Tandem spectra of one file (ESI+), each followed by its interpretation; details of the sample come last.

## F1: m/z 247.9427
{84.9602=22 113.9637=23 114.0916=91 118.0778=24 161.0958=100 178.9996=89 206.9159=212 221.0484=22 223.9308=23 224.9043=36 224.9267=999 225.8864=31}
Likely iron adduct ion: FeC6H8O5S+. Elutes at 14.5 min.

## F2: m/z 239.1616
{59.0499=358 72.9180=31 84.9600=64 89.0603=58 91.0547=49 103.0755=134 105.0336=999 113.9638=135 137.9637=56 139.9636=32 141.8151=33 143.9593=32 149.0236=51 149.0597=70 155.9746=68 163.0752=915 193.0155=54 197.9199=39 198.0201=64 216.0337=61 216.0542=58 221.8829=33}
Best ion formula, uncertain: C12H24NaO3+. The call may need more than this one scan. Elutes at 14.4 min.

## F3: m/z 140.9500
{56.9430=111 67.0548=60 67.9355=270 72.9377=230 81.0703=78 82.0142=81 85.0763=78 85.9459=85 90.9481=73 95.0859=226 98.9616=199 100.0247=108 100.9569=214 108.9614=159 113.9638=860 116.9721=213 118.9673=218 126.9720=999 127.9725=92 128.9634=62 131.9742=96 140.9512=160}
Likely inorganic or metal-containing ion. Elutes at 14.5 min.

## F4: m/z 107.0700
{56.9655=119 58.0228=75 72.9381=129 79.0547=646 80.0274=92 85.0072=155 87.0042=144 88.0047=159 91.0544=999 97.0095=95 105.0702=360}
Ion C4H11O3+, likely [M+H]+ of C4H10O3; structure open. Some main peaks are unassigned, so the spectrum may be mixed. Elutes at 14.5 min.

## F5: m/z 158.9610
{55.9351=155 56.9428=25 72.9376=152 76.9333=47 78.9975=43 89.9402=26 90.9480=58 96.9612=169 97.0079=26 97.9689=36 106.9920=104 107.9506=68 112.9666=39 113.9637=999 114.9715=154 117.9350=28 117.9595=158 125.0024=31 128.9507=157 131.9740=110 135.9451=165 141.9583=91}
Likely inorganic or metal-containing ion. Elutes at 14.6 min.

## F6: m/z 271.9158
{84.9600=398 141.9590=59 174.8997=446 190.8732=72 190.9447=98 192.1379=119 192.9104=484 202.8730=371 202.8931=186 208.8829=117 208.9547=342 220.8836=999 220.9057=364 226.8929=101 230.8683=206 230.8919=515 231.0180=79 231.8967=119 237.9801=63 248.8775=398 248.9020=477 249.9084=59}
Likely inorganic or metal-containing ion. Elutes at 14.5 min.

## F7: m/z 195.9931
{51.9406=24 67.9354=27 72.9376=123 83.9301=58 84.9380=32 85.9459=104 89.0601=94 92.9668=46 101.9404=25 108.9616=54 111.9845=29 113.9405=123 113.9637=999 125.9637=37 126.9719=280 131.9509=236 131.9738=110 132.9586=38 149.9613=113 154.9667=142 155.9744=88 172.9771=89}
Likely inorganic or metal-containing ion. Elutes at 14.5 min.

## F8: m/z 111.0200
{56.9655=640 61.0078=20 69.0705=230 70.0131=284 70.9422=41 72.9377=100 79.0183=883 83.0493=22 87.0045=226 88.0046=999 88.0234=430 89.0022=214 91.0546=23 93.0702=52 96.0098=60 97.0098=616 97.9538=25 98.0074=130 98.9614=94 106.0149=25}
No annotation. Elutes at 14.5 min.

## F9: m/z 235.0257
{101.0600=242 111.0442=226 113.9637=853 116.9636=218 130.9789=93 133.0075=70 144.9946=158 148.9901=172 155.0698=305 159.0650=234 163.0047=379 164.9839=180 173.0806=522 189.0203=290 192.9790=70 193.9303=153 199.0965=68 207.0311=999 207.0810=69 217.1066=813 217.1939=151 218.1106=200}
Likely iron adduct ion: FeC7H15O5+. Elutes at 14.5 min.

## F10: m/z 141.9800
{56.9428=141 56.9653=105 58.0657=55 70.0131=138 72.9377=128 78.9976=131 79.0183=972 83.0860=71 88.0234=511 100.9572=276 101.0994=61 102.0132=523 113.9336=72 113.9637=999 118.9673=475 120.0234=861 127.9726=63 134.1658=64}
Likely inorganic or metal-containing ion. A better scan would help confirm this. Elutes at 14.5 min.

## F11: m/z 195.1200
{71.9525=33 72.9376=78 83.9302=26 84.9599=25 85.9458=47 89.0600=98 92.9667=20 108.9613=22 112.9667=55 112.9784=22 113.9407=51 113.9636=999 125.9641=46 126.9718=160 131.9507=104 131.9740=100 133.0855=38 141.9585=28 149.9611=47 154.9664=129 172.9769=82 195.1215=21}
Likely inorganic or metal-containing ion. Elutes at 14.6 min.

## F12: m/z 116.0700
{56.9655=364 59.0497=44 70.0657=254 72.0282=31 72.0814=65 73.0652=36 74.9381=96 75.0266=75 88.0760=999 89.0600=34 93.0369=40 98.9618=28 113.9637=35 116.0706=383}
Ion C5H10NO2+, likely [M+H]+ of C5H9NO2; structure open. Elutes at 14.6 min.
Fragment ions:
116.0706: C5H10NO2+ (precursor)
88.0760: C4H10NO+ (loss of CO)
72.0814: C4H10N+ (loss of CO2)
70.0657: C4H8N+ (loss of CH2O2)
59.0497: C3H7O+ (loss of C2H3NO)

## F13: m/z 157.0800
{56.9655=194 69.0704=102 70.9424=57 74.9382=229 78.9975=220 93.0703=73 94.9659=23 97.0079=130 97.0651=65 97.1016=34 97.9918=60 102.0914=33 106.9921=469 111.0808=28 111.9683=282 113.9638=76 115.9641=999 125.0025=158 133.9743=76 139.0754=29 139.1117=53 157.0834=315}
Small ions: 93.0703 C7H9+, 69.0704 C5H9+. Elutes at 14.5 min.

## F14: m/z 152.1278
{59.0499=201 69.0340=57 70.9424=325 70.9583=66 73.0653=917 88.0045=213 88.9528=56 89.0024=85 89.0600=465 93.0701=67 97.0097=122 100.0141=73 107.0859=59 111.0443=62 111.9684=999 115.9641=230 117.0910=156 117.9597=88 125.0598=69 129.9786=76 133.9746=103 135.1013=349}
Composition C6H18NO3+; not identified further. Likely class: Organooxygen compounds. Elutes at 14.5 min.
Fragment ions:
135.1013: C6H15O3+ (loss of NH3)
117.0910: C6H13O2+ (loss of H2O + NH3)
89.0600: C4H9O2+ (loss of C2H9NO)
73.0653: C4H9O+ (loss of C2H9NO2)
69.0340: C4H5O+ (loss of C2H13NO2)
59.0499: C3H7O+ (loss of C3H11NO2)

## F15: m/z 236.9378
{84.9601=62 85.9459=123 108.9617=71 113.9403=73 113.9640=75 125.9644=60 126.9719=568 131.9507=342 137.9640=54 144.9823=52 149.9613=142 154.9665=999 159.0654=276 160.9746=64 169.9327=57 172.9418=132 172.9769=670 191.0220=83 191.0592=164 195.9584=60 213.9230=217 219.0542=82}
Likely inorganic or metal-containing ion. Elutes at 14.4 min.

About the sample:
Listed for the study as a whole: Bacteria, Fungi
Mass spectrometer: Q Exactive Plus
Setting: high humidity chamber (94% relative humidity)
Material: building material coupon swab
Title: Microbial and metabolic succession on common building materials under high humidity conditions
Keywords: metabolomics, built environment
Accession: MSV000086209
